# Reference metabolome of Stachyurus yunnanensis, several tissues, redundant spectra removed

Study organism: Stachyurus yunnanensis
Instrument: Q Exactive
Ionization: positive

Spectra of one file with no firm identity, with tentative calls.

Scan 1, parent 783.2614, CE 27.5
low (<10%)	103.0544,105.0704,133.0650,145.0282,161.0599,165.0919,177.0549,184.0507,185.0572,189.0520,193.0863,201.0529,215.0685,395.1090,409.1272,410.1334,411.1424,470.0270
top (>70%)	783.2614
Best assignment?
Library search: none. Formula: undetermined. Fragments with one fitting formula: 105.0704 C8H9+, 103.0544 C8H7+.

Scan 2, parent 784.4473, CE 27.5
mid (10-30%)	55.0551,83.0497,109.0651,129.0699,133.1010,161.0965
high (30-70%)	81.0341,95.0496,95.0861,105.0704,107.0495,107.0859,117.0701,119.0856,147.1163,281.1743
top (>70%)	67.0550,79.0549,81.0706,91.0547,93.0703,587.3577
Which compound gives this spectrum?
Ion C40H66NO14+, likely [M+NH4]+ of C40H62O14; structure open. Confidence 0.78.
Fragment ions: m/z 55.0551 C4H7+; m/z 67.0550 C5H7+; m/z 79.0549 C6H7+; m/z 81.0341 C5H5O+; m/z 81.0706 C6H9+; m/z 83.0497 C5H7O+; m/z 91.0547 C7H7+; m/z 93.0703 C7H9+; m/z 95.0496 C6H7O+; m/z 95.0861 C7H11+; m/z 105.0704 C8H9+; m/z 107.0495 C7H7O+; m/z 107.0859 C8H11+; m/z 109.0651 C7H9O+; m/z 117.0701 C9H9+; m/z 119.0856 C9H11+; m/z 129.0699 C10H9+; m/z 133.1010 C10H13+; m/z 147.1163 C11H15+; m/z 161.0965 C11H13O+; m/z 281.1743 C16H25O4+; m/z 587.3577 C34H51O8+ (C6H15NO6 lost)

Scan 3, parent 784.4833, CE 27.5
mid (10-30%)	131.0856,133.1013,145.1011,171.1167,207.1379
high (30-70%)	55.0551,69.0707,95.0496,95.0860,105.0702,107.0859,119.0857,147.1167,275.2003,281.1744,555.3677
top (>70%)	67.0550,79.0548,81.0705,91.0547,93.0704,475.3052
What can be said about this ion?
Ion C41H70NO13+, likely [M+NH4]+ of C41H66O13; structure open. Confidence 0.78.
Fragment ions: m/z 55.0551 C4H7+; m/z 67.0550 C5H7+; m/z 69.0707 C5H9+; m/z 79.0548 C6H7+; m/z 81.0705 C6H9+; m/z 91.0547 C7H7+; m/z 93.0704 C7H9+; m/z 95.0496 C6H7O+; m/z 95.0860 C7H11+; m/z 105.0702 C8H9+; m/z 107.0859 C8H11+; m/z 119.0857 C9H11+; m/z 131.0856 C10H11+; m/z 133.1013 C10H13+; m/z 145.1011 C11H13+; m/z 147.1167 C11H15+; m/z 171.1167 C13H15+; m/z 207.1379 C13H19O2+; m/z 275.2003 C18H27O2+; m/z 281.1744 C16H25O4+; m/z 475.3052 C28H43O6+

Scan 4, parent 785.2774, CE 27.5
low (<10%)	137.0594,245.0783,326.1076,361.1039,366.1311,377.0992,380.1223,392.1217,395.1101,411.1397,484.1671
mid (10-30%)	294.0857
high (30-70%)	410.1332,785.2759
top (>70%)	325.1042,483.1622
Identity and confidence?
Ion C41H46NaO14+, likely [M+Na]+ of C41H46O14; structure open. Confidence 0.74.
Fragment ions: m/z 294.0857 C16H15NaO4+•; m/z 325.1042 C17H18NaO5+; m/z 361.1039 C20H18NaO5+; m/z 395.1101 C20H20NaO7+; m/z 410.1332 C21H23NaO7+•; m/z 411.1397 C30H19O2+; m/z 483.1622 C24H28NaO9+; m/z 785.2759 C41H46NaO14+ (precursor)

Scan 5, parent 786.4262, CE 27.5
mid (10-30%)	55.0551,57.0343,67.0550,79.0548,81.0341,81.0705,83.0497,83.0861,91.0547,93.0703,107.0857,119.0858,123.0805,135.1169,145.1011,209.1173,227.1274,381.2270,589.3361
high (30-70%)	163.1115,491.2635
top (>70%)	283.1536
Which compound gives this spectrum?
A weak lead: MGDG 30:7;O5, C39H60O15, [M+NH4]+. Confidence 0.50.
Fragment ions: m/z 55.0551 C4H7+; m/z 57.0343 C3H5O+; m/z 67.0550 C5H7+; m/z 79.0548 C6H7+; m/z 81.0341 C5H5O+; m/z 81.0705 C6H9+; m/z 83.0497 C5H7O+; m/z 83.0861 C6H11+; m/z 91.0547 C7H7+; m/z 93.0703 C7H9+; m/z 107.0857 C8H11+; m/z 119.0858 C9H11+; m/z 123.0805 C8H11O+; m/z 135.1169 C10H15+; m/z 145.1011 C11H13+; m/z 163.1115 C11H15O+; m/z 209.1173 C12H17O3+; m/z 227.1274 C12H19O4+; m/z 283.1536 C15H23O5+; m/z 381.2270 C21H33O6+; m/z 491.2635 C27H39O8+; m/z 589.3361 C33H49O9+ (C6H15NO6 lost)

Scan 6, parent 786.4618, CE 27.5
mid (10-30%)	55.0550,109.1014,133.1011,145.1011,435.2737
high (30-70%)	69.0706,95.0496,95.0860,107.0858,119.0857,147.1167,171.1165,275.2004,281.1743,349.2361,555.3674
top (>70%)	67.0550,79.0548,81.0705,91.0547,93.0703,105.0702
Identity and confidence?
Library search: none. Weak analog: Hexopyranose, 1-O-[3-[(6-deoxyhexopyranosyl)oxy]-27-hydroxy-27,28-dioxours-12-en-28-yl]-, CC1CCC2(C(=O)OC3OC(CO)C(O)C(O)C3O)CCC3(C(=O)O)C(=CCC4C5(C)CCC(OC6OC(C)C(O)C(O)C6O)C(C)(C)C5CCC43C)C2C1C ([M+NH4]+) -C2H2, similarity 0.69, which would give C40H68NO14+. Formula: undetermined. Fragments with one fitting formula: 171.1165 C13H15+, 147.1167 C11H15+, 145.1011 C11H13+, 133.1011 C10H13+, 119.0857 C9H11+, 109.1014 C8H13+, 107.0858 C8H11+, 105.0702 C8H9+, 95.0860 C7H11+, 95.0496 C6H7O+, 93.0703 C7H9+, 91.0547 C7H7+, 81.0705 C6H9+, 79.0548 C6H7+, 69.0706 C5H9+, 67.0550 C5H7+.

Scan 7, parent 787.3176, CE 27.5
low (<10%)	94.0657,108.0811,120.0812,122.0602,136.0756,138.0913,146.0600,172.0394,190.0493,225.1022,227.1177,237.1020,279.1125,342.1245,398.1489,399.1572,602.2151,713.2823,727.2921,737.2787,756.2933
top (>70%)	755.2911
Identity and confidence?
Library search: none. Formula: undetermined. Mass differences fit CH4O to 755.2911. Fragments with one fitting formula: 136.0756 C8H10NO+, 122.0602 C7H8NO+, 108.0811 C7H10N+.

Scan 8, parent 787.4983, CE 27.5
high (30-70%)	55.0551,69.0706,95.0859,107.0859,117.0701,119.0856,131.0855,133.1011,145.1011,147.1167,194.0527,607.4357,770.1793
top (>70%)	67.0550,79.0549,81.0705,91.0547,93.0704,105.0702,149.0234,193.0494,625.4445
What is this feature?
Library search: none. Formula: undetermined. Mass differences fit C6H10O5 to 625.4445, C6H12O6 to 607.4357. Fragments with one fitting formula: 147.1167 C11H15+, 145.1011 C11H13+, 133.1011 C10H13+, 131.0855 C10H11+, 119.0856 C9H11+, 117.0701 C9H9+, 107.0859 C8H11+, 105.0702 C8H9+, 95.0859 C7H11+, 93.0704 C7H9+, 91.0547 C7H7+, 81.0705 C6H9+, 79.0549 C6H7+, 69.0706 C5H9+, 67.0550 C5H7+.

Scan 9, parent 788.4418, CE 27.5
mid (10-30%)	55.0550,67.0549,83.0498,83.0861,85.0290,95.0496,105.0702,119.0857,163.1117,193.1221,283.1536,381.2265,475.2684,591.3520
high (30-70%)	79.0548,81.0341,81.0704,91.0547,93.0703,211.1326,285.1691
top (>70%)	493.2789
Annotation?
Ion C39H66NO15+, likely [M+NH4]+ of C39H62O15; structure open. Confidence 0.78.
Fragment ions: m/z 55.0550 C4H7+; m/z 67.0549 C5H7+; m/z 79.0548 C6H7+; m/z 81.0341 C5H5O+; m/z 81.0704 C6H9+; m/z 83.0498 C5H7O+; m/z 83.0861 C6H11+; m/z 85.0290 C4H5O2+; m/z 91.0547 C7H7+; m/z 93.0703 C7H9+; m/z 95.0496 C6H7O+; m/z 105.0702 C8H9+; m/z 119.0857 C9H11+; m/z 163.1117 C11H15O+; m/z 193.1221 C12H17O2+; m/z 211.1326 C12H19O3+; m/z 283.1536 C15H23O5+; m/z 285.1691 C15H25O5+; m/z 381.2265 C21H33O6+; m/z 475.2684 C27H39O7+; m/z 493.2789 C27H41O8+; m/z 591.3520 C33H51O9+ (C6H15NO6 lost)

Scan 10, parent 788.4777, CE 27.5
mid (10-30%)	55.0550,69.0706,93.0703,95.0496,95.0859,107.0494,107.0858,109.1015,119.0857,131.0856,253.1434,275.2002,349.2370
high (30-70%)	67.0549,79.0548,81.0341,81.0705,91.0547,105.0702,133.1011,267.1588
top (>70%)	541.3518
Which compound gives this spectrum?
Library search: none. Formula: undetermined. Fragments with one fitting formula: 133.1011 C10H13+, 131.0856 C10H11+, 119.0857 C9H11+, 109.1015 C8H13+, 107.0858 C8H11+, 107.0494 C7H7O+, 105.0702 C8H9+, 95.0859 C7H11+, 95.0496 C6H7O+, 93.0703 C7H9+, 91.0547 C7H7+, 81.0705 C6H9+, 81.0341 C5H5O+, 79.0548 C6H7+, 69.0706 C5H9+, 67.0549 C5H7+.

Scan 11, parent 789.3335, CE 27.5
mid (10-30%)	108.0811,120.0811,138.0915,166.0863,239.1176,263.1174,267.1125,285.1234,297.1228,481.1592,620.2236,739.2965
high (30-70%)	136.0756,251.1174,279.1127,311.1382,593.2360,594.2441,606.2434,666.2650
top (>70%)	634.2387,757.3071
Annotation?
Ion C41H49N4O12+, likely [M+H]+ of C41H48N4O12; structure open. Confidence 0.77.
Fragment ions: m/z 108.0811 C7H10N+; m/z 120.0811 C8H10N+; m/z 136.0756 C8H10NO+; m/z 138.0915 C8H12NO+; m/z 166.0863 C9H12NO2+; m/z 239.1176 C15H15N2O+; m/z 251.1174 C16H15N2O+; m/z 263.1174 C17H15N2O+; m/z 267.1125 C16H15N2O2+; m/z 279.1127 C17H15N2O2+; m/z 285.1234 C16H17N2O3+; m/z 297.1228 C17H17N2O3+; m/z 311.1382 C18H19N2O3+; m/z 481.1592 C22H27NO11+•; m/z 593.2360 C28H37N2O12+ (C13H12N2 lost); m/z 594.2441 C31H36N3O9+ (C10H13NO3 lost); m/z 620.2236 C32H34N3O10+ (C9H15NO2 lost); m/z 634.2387 C33H36N3O10+ (C8H13NO2 lost); m/z 666.2650 C34H40N3O11+ (C7H9NO lost); m/z 739.2965 C40H43N4O10+ (CH6O2 lost); m/z 757.3071 C40H45N4O11+ (CH4O lost)

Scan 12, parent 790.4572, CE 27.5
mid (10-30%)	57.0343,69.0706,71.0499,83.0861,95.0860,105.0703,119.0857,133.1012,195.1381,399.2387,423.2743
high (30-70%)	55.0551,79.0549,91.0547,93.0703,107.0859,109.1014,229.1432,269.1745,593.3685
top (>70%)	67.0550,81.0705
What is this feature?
Ion C39H68NO15+, likely [M+NH4]+ of C39H64O15; structure open. Confidence 0.77.
Fragment ions: m/z 55.0551 C4H7+; m/z 57.0343 C3H5O+; m/z 67.0550 C5H7+; m/z 69.0706 C5H9+; m/z 71.0499 C4H7O+; m/z 79.0549 C6H7+; m/z 81.0705 C6H9+; m/z 83.0861 C6H11+; m/z 91.0547 C7H7+; m/z 93.0703 C7H9+; m/z 95.0860 C7H11+; m/z 105.0703 C8H9+; m/z 107.0859 C8H11+; m/z 109.1014 C8H13+; m/z 119.0857 C9H11+; m/z 133.1012 C10H13+; m/z 195.1381 C12H19O2+; m/z 229.1432 C12H21O4+; m/z 269.1745 C15H25O4+; m/z 399.2387 C21H35O7+; m/z 423.2743 C24H39O6+; m/z 593.3685 C33H53O9+ (C6H15NO6 lost)

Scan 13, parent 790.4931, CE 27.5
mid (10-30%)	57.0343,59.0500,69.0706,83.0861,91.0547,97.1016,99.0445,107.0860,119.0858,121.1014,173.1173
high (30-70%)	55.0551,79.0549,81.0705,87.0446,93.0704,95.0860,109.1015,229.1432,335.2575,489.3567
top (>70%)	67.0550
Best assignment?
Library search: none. Formula: undetermined. Fragments with one fitting formula: 173.1173 C9H17O3+, 121.1014 C9H13+, 119.0858 C9H11+, 109.1015 C8H13+, 107.0860 C8H11+, 99.0445 C5H7O2+, 97.1016 C7H13+, 95.0860 C7H11+, 93.0704 C7H9+, 91.0547 C7H7+, 87.0446 C4H7O2+, 83.0861 C6H11+, 81.0705 C6H9+, 79.0549 C6H7+, 69.0706 C5H9+.

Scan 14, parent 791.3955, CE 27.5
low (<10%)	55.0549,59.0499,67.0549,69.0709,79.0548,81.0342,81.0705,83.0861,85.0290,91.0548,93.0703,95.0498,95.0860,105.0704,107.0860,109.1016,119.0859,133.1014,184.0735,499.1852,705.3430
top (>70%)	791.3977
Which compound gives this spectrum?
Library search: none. Formula: undetermined. Fragments with one fitting formula: 133.1014 C10H13+, 119.0859 C9H11+, 109.1016 C8H13+, 107.0860 C8H11+, 105.0704 C8H9+, 95.0860 C7H11+, 95.0498 C6H7O+, 93.0703 C7H9+, 91.0548 C7H7+, 85.0290 C4H5O2+, 83.0861 C6H11+, 81.0705 C6H9+, 81.0342 C5H5O+, 79.0548 C6H7+, 67.0549 C5H7+, 55.0549 C4H7+.

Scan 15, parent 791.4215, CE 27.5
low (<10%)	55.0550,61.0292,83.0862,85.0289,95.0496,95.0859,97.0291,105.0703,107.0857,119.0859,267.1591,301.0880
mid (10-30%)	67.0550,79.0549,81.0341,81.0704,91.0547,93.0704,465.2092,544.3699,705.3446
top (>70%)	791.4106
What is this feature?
Ion C40H64NaO14+, likely [M+Na]+ of C40H64O14; structure open. Confidence 0.81.
Fragment ions: m/z 55.0550 C4H7+; m/z 61.0292 C2H5O2+; m/z 67.0550 C5H7+; m/z 79.0549 C6H7+; m/z 81.0341 C5H5O+; m/z 81.0704 C6H9+; m/z 83.0862 C6H11+; m/z 85.0289 C4H5O2+; m/z 91.0547 C7H7+; m/z 93.0704 C7H9+; m/z 95.0496 C6H7O+; m/z 95.0859 C7H11+; m/z 97.0291 C5H5O2+; m/z 105.0703 C8H9+; m/z 107.0857 C8H11+; m/z 119.0859 C9H11+; m/z 267.1591 C15H23O4+; m/z 465.2092 C22H34NaO9+; m/z 705.3446 C35H54NaO13+ (C5H10O lost); m/z 791.4106 C40H64NaO14+ (precursor)
